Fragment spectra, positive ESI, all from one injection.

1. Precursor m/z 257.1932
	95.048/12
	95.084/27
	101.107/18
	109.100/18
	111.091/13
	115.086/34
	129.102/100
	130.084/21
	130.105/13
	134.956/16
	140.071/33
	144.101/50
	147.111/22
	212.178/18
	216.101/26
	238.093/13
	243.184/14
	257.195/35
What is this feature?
Possibly a dimer of the ion at 129.102. Fragments with one fitting formula: 101.107 C5H13N2+. Observed at 344 s.

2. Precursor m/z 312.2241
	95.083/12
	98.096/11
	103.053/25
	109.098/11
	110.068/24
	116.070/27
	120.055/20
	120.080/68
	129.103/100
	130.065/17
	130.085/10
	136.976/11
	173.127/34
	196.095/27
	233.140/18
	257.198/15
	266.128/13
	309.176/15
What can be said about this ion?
Fragments with one fitting formula: 116.070 C5H10NO2+, 98.096 C6H12N+. Observed at 343 s.

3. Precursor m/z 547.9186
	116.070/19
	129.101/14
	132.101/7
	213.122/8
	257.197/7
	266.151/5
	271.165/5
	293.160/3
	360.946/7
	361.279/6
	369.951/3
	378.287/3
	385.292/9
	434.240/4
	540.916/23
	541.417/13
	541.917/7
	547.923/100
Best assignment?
Fragments with one fitting formula: 116.070 C5H10NO2+. Observed at 342 s.

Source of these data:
Organism or sample type: Photorhabdus or Xenorhabdus
Acquired on: impact
Preparation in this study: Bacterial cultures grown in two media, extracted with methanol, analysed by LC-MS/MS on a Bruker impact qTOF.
Sample: method: Bruker impact qTOF LC-MS/MS; extract: methanol; material: bacterial culture extract
Title: PhotoXeno Thai screen
